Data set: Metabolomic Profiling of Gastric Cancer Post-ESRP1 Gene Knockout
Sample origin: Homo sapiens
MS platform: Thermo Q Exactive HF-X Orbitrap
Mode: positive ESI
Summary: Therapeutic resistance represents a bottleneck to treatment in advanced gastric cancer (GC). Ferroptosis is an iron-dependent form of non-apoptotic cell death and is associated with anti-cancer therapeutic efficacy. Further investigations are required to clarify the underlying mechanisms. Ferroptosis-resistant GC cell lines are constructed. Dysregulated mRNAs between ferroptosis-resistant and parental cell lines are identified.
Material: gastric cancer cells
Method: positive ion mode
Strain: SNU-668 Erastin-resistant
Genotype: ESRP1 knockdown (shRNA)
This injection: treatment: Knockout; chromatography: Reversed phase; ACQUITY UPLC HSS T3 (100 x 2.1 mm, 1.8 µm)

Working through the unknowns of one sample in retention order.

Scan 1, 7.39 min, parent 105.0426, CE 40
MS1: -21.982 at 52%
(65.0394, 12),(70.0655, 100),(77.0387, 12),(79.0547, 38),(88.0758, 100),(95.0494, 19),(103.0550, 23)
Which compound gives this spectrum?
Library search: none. No confident formula.

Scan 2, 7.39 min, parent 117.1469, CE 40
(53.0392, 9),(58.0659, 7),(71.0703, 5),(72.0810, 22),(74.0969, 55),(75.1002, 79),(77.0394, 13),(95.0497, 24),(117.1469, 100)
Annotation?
Composition C7H18N+; not identified further. The selected precursor is its M+1 isotope peak.

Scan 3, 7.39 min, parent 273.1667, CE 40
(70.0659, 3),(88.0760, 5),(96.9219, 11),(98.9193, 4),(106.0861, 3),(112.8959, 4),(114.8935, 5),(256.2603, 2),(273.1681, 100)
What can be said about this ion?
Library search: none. No confident formula. Small ions: 106.0861 C4H12NO2+.

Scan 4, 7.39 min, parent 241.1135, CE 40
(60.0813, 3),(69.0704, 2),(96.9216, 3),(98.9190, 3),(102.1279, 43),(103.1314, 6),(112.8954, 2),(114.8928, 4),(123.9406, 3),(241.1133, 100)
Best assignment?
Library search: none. No confident formula. Small ions: 60.0813 C3H10N+. The spectrum may be mixed.

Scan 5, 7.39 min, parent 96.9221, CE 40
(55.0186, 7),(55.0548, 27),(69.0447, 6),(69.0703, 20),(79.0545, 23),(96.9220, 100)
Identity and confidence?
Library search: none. No confident formula.

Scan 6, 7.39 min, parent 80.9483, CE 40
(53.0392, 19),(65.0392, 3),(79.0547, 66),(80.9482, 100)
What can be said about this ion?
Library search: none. No confident formula.

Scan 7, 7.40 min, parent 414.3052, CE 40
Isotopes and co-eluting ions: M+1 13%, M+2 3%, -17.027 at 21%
(59.0497, 30) <C3H7O+>,(87.0444, 8) <C4H7O2+>,(89.0601, 98) <C4H9O2+>,(91.0542, 5) <C7H7+>,(96.9221, 10),(103.0750, 4) <C5H11O2+>,(112.8958, 9),(119.0855, 100) <C9H11+>,(147.1012, 50) <C7H15O3+>,(165.0880, 6),
(177.0882, 12),(205.1431, 24) <C10H21O4+>,(263.1837, 6),(297.2011, 4),(397.2816, 15)
Best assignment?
Likely formula C19H40O8 ([M+NH4]+, ion C19H44NO8+). Estimated probability 0.77.

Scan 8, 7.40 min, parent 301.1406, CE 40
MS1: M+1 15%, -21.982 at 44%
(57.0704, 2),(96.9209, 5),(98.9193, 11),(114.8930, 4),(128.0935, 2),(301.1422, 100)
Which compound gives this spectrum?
Tentative composition C16H22NaO4+.

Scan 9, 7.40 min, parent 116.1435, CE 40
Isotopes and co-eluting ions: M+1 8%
(70.0656, 5),(74.0968, 100) <C4H12N+ (loss of C3H6)>,(116.1434, 78) <C7H18N+ precursor>
What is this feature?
Likely formula C7H17N ([M+H]+, ion C7H18N+). Likely class: Organonitrogen compounds. Estimated probability 0.89.
Chance of each structure for C7H17N [M+H]+: Butylisopropylamine, CCCCNC(C)C: 17%; methanidyl(dipropyl)azanium, [CH2-][NH+](CCC)CCC: 3%; none of these: 80%

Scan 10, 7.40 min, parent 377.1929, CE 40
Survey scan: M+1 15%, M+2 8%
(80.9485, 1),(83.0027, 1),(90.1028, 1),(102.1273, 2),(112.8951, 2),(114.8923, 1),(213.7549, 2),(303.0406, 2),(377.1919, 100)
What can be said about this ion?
Composition C16H34KO7+; not identified further. This ion alone may not settle the call.

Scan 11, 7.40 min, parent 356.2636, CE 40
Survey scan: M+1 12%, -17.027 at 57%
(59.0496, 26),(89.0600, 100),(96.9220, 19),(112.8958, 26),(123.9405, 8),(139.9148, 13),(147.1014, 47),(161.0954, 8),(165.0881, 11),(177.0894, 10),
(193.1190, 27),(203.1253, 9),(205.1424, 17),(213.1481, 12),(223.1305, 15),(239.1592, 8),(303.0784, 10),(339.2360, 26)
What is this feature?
Likely formula C16H34O7 ([M+NH4]+, ion C16H38NO7+).

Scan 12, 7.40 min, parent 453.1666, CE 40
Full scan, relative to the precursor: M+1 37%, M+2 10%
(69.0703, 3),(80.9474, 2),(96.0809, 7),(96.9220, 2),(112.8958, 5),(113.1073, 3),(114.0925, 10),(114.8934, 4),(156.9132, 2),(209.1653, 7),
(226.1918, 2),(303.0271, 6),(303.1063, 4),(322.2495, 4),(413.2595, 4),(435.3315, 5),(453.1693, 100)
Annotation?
Composition C24H30KO6+; not identified further. This ion alone may not settle the call.

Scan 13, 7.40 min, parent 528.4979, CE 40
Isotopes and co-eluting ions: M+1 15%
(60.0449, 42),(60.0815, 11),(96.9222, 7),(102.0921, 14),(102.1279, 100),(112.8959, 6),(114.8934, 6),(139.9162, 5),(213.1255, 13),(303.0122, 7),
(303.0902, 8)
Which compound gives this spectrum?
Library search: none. Tentative formulas, best first: C32H66NO4+ 0.82. Small ions: 102.1279 C6H16N+, 60.0449 C2H6NO+.

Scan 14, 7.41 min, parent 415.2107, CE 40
(59.0498, 15) <C3H7O+>,(89.0601, 45),(91.0551, 5) <C7H7+>,(96.9220, 8),(112.8963, 6),(119.0856, 100) <C9H11+>,(120.0886, 6),(147.1014, 22) <C7H15O3+>,(165.0889, 6),(177.0879, 10),
(205.1424, 9),(297.2049, 5),(397.2751, 5)
What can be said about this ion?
Tentative composition C24H31O6+. Estimated probability 0.66. The spectrum may be mixed.
Chance of each structure: Schizandrin, COc1cc2c(c(OC)c1OC)-c1c(cc(OC)c(OC)c1OC)CC(C)(O)C(C)C2 as [M+H-H2O]+: 7%; Dimethyldibenzylidene sorbitol, Cc1ccc(C2OC3COC(c4ccc(C)c(C)c4)OC3C(C(O)CO)O2)cc1C as [M+H]+: 3%; none of these: 90%

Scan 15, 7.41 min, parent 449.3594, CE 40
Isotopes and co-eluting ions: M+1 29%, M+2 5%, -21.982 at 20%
(50.0371, 1),(337.2352, 1) <C18H34NaO4+>,(449.3593, 100) <C26H50NaO4+ precursor>
What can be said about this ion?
Likely formula C26H50O4 ([M+Na]+, ion C26H50NaO4+). Likely class: Fatty Acyls. Estimated probability 0.78.
Chance of each structure for C26H50O4 [M+Na]+: bis (2ethylhexyl) sebacate, CCCCC(CC)COC(=O)CCCCCCCCC(=O)OCC(CC)CCCC: 16%; Dioctyl sebacate, CCCCCCCCOC(=O)CCCCCCCCC(=O)OCCCCCCCC: 12%; bis(6-methylheptyl) decanedioate, CC(C)CCCCCOC(=O)CCCCCCCCC(=O)OCCCCCC(C)C: 7%; none of these: 65%
